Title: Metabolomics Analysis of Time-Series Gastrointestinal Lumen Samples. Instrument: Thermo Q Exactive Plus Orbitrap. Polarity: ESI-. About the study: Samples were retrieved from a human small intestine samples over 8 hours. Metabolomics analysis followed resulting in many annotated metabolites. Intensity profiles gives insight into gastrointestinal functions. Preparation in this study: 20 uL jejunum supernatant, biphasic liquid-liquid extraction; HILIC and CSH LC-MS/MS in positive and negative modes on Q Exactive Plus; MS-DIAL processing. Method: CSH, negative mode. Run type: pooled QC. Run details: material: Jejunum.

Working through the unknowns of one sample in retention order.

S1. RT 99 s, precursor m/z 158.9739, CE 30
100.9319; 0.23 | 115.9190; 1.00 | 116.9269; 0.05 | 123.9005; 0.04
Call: Reads as inorganic or metal-containing ion. Estimated probability 0.80.

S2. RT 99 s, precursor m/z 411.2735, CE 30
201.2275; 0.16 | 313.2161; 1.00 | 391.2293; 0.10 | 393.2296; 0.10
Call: Tentative composition C23H39O6-. Estimated probability 0.58.

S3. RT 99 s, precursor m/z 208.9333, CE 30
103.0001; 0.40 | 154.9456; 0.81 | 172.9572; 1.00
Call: Mass differences fit HCl to 172.9572. Ion formula C7H4Cl3O-; adduct and structure open. A better scan would help confirm this.

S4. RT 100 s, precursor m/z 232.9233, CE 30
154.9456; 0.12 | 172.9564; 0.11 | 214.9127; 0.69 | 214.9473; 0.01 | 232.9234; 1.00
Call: Reads as inorganic or metal-containing ion. Estimated probability 0.80.

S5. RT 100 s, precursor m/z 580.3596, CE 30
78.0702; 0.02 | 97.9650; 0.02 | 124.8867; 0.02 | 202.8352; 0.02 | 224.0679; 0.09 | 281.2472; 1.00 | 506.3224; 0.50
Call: A weak lead: LPC 18:1, C26H52NO7P, [M+CH3COO]-. Estimated probability 0.57.

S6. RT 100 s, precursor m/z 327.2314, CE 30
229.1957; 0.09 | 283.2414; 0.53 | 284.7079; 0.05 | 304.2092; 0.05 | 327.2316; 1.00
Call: Mass differences fit CO2 to 283.2414. A weak lead: FA 22:6, C22H32O2, [M-H]-. Estimated probability 0.60.

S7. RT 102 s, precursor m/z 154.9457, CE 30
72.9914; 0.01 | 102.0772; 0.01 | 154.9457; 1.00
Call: Reads as inorganic or metal-containing ion. A better scan would help confirm this. Estimated probability 0.78.

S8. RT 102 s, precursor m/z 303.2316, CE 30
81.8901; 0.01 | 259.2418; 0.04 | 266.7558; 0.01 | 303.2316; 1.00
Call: Mass differences fit CO2 to 259.2418. C20H31O2-; most likely C20H32O2 as [M-H]-. No structure assigned. Estimated probability 0.83.

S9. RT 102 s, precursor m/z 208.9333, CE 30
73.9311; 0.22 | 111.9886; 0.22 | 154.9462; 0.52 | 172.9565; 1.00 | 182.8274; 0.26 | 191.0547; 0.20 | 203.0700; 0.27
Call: Mass differences fit HCl to 172.9565. Ion formula C7H4Cl3O-; adduct and structure open. A better scan would help confirm this. Estimated probability 0.97.

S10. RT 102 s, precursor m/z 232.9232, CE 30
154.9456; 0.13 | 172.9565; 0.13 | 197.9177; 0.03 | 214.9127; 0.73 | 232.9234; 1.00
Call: Reads as inorganic or metal-containing ion. Estimated probability 0.80.

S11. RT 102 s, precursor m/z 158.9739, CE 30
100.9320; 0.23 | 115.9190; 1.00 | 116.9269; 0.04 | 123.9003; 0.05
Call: Reads as inorganic or metal-containing ion. Estimated probability 0.80.

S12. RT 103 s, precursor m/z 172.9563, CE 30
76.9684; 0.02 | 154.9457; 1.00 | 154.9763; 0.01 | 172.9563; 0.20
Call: Mass differences fit H2O to 154.9457. Tentative composition C7H3Cl2O-. Possibly formed in the source. Estimated probability 0.88.

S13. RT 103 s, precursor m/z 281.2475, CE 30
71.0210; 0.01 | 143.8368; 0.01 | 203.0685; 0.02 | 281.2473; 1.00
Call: Tentative composition C18H33O2-. Possibly formed in the source.

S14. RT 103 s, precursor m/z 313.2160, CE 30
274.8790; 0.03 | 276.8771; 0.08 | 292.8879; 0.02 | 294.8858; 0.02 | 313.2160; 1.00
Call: Tentative composition C21H29O2-. A better scan would help confirm this.

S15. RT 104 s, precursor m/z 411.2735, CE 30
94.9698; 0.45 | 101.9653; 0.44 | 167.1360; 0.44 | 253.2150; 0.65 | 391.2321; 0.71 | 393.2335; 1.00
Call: Tentative composition C23H39O6-. A better scan would help confirm this. Some main peaks are unassigned, so the spectrum may be mixed.
